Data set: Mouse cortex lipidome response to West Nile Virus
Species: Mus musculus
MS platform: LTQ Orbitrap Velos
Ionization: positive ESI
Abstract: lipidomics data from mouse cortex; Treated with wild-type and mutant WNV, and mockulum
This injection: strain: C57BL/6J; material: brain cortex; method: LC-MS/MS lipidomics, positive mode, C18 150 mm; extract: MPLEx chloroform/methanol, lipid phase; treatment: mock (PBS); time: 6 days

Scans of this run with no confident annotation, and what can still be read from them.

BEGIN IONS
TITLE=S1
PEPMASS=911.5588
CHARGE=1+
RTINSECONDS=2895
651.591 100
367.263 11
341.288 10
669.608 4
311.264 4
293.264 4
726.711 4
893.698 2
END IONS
C49H84O13P+; most likely C49H83O13P as [M+H]+. No structure assigned. Class: Glycerophospholipids. A better scan would help confirm this.
Assigned peaks: 367.263 C25H35O2+ | 651.591 C41H79O5+

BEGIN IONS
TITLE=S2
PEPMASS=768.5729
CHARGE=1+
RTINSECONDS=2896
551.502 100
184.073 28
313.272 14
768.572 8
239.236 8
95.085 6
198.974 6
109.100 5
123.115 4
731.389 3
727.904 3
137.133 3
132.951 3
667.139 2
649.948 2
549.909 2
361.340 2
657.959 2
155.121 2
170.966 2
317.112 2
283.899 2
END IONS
Tentative composition C40H83NO10P+. A better scan would help confirm this.
Assigned peaks: 95.085 C7H11+ | 109.100 C8H13+ | 184.073 C5H15NO4P+ | 239.236 C16H31O+ | 313.272 C19H37O3+ | 551.502 C35H67O4+ | 768.572 precursor

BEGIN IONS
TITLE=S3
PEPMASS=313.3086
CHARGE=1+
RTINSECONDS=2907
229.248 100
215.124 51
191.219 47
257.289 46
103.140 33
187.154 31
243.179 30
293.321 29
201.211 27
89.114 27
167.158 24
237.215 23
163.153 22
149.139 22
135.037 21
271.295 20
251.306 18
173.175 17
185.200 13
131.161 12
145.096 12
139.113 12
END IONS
Tentative composition C20H41O2+. Much of the strong signal is not assigned to this ion.

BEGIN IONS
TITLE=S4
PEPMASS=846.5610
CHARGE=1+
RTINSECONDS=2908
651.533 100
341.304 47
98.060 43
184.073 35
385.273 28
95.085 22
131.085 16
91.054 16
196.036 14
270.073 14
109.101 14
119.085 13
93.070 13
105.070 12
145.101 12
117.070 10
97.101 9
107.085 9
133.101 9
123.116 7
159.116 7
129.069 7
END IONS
By mass alone: 159.116 C12H15+, 145.101 C11H13+, 133.101 C10H13+, 131.085 C10H11+, 129.069 C10H9+, 123.116 C9H15+, 119.085 C9H11+, 117.070 C9H9+, 109.101 C8H13+, 107.085 C8H11+, 105.070 C8H9+, 98.060 C5H8NO+, 97.101 C7H13+, 95.085 C7H11+, 93.070 C7H9+, 91.054 C7H7+.

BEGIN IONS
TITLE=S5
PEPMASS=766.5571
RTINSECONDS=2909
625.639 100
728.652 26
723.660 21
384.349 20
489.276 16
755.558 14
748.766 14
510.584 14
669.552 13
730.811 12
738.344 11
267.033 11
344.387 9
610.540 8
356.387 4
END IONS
Tentative composition C40H81NO10P+. A better scan would help confirm this. Much of the strong signal is not assigned to this ion.

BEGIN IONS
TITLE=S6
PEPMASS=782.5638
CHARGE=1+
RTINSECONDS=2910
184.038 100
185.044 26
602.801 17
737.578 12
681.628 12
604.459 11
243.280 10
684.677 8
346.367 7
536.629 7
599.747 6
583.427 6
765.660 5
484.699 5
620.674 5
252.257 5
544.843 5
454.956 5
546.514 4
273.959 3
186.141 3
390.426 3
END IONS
Tentative composition C44H81NO8P+. A better scan would help confirm this.

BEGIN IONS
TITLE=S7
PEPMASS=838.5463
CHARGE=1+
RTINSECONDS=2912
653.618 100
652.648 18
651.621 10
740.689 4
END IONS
The ion is C46H79NO10P+. The selected precursor is its M+2 isotope peak.

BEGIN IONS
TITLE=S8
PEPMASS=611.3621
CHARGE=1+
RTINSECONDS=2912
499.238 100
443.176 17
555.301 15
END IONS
Tentative composition C40H52O3P+. Class: Benzene and substituted derivatives.
Ranked candidates for C40H51O3P [M+H]+: 10% CC(C)(C)c1ccc(OP(Oc2ccc(-c3ccccc3)cc2)Oc2ccc(C(C)(C)C)cc2C(C)(C)C)c(C(C)(C)C)c1 (in silico) | 90% something else
Assigned peaks: 443.176 C28H28O3P+ | 499.238 C32H36O3P+ | 555.301 C36H44O3P+ (C4H8 lost)

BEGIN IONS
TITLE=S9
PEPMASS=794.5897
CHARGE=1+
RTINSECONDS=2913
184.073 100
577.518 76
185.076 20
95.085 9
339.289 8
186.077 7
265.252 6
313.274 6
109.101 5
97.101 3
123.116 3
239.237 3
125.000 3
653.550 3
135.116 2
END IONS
By mass alone: 109.101 C8H13+, 95.085 C7H11+.

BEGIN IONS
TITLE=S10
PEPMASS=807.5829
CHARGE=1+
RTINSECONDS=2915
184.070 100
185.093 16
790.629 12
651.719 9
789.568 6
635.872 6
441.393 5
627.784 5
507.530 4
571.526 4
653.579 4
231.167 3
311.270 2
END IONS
Tentative composition C42H84N2O10P+.

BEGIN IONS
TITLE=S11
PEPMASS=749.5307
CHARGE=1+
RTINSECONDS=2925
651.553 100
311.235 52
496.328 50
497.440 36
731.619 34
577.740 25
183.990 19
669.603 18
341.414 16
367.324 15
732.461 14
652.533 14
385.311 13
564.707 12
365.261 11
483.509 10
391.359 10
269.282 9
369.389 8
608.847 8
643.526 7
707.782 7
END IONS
Tentative composition C40H78O10P+. A better scan would help confirm this.

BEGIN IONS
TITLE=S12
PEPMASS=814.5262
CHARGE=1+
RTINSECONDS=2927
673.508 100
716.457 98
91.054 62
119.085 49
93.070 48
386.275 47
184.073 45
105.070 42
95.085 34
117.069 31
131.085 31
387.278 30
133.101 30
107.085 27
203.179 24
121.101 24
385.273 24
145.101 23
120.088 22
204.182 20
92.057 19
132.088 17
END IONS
Tentative composition C47H75NO8P+. Class: Glycerophospholipids. The selected precursor is its M+2 isotope peak.

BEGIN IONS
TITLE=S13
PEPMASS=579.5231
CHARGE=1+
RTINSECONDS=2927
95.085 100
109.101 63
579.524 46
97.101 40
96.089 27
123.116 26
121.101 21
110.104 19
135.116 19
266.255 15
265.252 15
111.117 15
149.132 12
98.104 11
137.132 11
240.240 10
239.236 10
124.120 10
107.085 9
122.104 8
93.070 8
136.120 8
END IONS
Tentative formulas, best first: C39H67N2O+ 0.09. By mass alone: 149.132 C11H17+, 137.132 C10H17+, 135.116 C10H15+, 123.116 C9H15+, 121.101 C9H13+, 111.117 C8H15+, 109.101 C8H13+, 107.085 C8H11+, 97.101 C7H13+, 95.085 C7H11+, 93.070 C7H9+.

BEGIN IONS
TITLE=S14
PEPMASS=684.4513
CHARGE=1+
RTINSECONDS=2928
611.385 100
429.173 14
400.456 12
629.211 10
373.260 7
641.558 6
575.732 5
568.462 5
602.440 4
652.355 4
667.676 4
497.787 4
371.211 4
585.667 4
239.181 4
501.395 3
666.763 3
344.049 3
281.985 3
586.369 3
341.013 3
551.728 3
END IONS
Reads as siloxane background ion. A better scan would help confirm this.

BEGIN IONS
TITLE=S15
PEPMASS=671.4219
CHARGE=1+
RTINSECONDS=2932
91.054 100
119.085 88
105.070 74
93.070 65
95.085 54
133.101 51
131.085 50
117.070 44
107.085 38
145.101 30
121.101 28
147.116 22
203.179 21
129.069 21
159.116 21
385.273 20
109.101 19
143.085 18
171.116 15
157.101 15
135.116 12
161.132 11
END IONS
Tentative formulas, best first: C50H55O+ 0.13. By mass alone: 171.116 C13H15+, 161.132 C12H17+, 159.116 C12H15+, 157.101 C12H13+, 147.116 C11H15+, 145.101 C11H13+, 143.085 C11H11+, 135.116 C10H15+, 133.101 C10H13+, 131.085 C10H11+, 129.069 C10H9+, 121.101 C9H13+, 119.085 C9H11+, 117.070 C9H9+, 109.101 C8H13+, 107.085 C8H11+, 105.070 C8H9+, 95.085 C7H11+, 93.070 C7H9+, 91.054 C7H7+.

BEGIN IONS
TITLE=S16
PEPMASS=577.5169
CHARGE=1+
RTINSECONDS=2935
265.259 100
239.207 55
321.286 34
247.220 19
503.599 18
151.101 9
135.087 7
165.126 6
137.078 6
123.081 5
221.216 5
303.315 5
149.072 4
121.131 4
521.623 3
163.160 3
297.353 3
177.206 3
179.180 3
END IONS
The ion is C37H69O4+. A better scan would help confirm this.

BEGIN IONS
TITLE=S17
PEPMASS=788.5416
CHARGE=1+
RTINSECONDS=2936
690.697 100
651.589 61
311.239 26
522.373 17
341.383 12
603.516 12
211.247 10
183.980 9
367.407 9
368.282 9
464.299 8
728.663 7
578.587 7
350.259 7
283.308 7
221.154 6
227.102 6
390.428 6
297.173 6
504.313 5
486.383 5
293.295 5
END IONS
Tentative composition C42H79NO10P+.

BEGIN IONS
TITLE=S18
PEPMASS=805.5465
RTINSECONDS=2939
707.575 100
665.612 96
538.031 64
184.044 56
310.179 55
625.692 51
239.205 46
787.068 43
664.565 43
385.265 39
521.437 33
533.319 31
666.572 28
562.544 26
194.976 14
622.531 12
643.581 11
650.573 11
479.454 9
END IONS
Tentative composition C45H78N2O8P+.

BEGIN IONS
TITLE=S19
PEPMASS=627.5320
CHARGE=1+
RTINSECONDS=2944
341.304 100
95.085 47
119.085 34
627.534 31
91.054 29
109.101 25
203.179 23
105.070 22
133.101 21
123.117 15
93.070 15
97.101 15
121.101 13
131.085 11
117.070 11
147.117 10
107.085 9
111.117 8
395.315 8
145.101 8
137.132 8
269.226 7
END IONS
Tentative composition C41H71O4+.
Assigned peaks: 91.054 C7H7+ | 93.070 C7H9+ | 95.085 C7H11+ | 97.101 C7H13+ | 105.070 C8H9+ | 107.085 C8H11+ | 109.101 C8H13+ | 111.117 C8H15+ | 117.070 C9H9+ | 119.085 C9H11+ | 121.101 C9H13+ | 123.117 C9H15+ | 131.085 C10H11+ | 133.101 C10H13+ | 137.132 C10H17+ | 145.101 C11H13+ | 147.117 C11H15+ | 203.179 C15H23+ | 269.226 C20H29+ | 341.304 C21H41O3+ | 395.315 C24H43O4+ | 627.534 precursor

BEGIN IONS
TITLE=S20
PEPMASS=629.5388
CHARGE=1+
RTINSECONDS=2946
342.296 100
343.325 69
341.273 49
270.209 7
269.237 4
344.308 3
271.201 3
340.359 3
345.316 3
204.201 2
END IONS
Tentative composition C41H71O4+. The selected precursor is its M+2 isotope peak.

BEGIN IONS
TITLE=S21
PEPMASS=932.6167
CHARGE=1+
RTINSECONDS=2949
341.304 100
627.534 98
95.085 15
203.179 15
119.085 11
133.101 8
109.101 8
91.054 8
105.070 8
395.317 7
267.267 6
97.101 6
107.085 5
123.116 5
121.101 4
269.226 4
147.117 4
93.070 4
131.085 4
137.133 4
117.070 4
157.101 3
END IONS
By mass alone: 133.101 C10H13+, 119.085 C9H11+, 109.101 C8H13+, 105.070 C8H9+, 97.101 C7H13+, 95.085 C7H11+, 91.054 C7H7+.

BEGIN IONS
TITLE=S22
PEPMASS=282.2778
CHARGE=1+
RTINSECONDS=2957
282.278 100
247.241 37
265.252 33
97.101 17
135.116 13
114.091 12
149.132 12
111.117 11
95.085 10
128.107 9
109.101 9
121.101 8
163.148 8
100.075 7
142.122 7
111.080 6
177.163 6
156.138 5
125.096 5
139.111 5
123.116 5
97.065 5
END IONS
Tentatively the lipid FA 18:1 amide (C18H35NO, [M+H]+).
Assigned peaks: 95.085 C7H11+ | 97.065 C6H9O+ | 97.101 C7H13+ | 100.075 C5H10NO+ | 109.101 C8H13+ | 111.080 C7H11O+ | 111.117 C8H15+ | 114.091 C6H12NO+ | 121.101 C9H13+ | 123.116 C9H15+ | 125.096 C8H13O+ | 128.107 C7H14NO+ | 135.116 C10H15+ | 139.111 C9H15O+ | 142.122 C8H16NO+ | 149.132 C11H17+ | 156.138 C9H18NO+ | 247.241 C18H31+ (H2O + NH3 lost) | 265.252 C18H33O+ (NH3 lost) | 282.278 precursor
